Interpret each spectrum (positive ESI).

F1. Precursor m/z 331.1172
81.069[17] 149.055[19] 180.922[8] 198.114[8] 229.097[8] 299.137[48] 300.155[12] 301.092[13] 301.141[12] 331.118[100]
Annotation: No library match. No confident formula. By mass alone: 81.069 C6H9+. RT = 4.1 min

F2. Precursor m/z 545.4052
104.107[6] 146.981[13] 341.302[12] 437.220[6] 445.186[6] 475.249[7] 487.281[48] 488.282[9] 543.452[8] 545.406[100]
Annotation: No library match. No confident formula. By mass alone: 104.107 C5H14NO+. RT = 7.0 min

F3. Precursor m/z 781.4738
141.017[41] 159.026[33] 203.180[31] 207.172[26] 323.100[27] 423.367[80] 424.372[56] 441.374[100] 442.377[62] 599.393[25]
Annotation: The ion is C42H69O13+. This scan alone may not settle the call. RT = 4.6 min

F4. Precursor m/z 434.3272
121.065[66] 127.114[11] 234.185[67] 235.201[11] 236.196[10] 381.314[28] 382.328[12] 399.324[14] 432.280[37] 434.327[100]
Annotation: Ion formula probably C26H44NO4+. Confidence 0.55. RT = 4.6 min

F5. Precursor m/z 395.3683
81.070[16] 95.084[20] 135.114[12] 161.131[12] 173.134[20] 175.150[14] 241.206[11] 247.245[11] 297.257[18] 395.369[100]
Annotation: The ion is C29H47+. RT = 7.7 min

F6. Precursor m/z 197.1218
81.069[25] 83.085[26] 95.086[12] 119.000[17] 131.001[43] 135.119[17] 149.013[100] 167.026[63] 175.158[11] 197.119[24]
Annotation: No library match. No confident formula. RT = 6.7 min

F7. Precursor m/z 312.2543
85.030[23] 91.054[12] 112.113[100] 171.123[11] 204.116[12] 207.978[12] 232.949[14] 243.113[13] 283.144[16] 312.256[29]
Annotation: Ion formula probably C18H34NO3+. Confidence 0.80. RT = 3.9 min

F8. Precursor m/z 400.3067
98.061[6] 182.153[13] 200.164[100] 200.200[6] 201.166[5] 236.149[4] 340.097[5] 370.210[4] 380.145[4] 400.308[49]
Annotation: Ion formula probably C22H42NO5+. Confidence 0.80. RT = 4.2 min

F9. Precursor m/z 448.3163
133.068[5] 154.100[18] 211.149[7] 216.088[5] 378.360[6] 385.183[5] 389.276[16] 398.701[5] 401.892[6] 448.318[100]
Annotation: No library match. No confident formula. RT = 4.0 min

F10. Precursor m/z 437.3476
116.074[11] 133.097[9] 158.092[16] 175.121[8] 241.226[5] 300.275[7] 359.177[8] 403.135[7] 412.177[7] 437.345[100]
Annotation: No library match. No confident formula. By mass alone: 158.092 C6H12N3O2+, 133.097 C5H13N2O2+. RT = 5.4 min

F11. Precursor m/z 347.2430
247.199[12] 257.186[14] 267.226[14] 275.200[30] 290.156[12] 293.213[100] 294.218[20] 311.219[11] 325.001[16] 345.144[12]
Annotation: Ion formula probably C18H35O6+. Likely class: Fatty Acyls. Confidence 0.58. RT = 3.9 min.
Ranked candidates for C18H34O6 [M+H]+: Phloionic acid, O=C(O)CCCCCCCC(O)C(O)CCCCCCCC(=O)O: 39%; not listed: 61%

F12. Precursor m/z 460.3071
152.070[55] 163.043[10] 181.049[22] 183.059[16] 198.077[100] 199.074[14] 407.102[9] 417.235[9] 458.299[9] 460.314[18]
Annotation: C27H42NO5+; most likely C27H41NO5 as [M+H]+. No structure assigned. Likely class: Carboxylic acids and derivatives. Confidence 0.80. RT = 6.2 min

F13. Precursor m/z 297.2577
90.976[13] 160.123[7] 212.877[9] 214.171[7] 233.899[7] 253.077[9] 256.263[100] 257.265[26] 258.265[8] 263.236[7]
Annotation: Ion formula probably C22H33+. May be an in-source fragment. Some main peaks are unassigned, so the spectrum may be mixed. RT = 7.8 min

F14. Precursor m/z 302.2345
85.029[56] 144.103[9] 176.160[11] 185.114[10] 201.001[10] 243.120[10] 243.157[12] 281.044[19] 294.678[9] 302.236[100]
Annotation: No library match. No confident formula. By mass alone: 144.103 C7H14NO2+, 85.029 C4H5O2+. RT = 3.7 min

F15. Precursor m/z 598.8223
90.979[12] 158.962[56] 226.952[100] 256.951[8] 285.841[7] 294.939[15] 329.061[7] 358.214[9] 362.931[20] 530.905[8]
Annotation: Reads as inorganic or metal-containing ion. Confidence 0.65. RT = 10.5 min

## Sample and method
Organism: Homo sapiens
Acquired on: impact
Extract: ethanol-water (9:1)
Clinical group: healthy
Material: feces
Method: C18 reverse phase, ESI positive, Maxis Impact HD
Time: day 18
Title: Malawi Legume Study
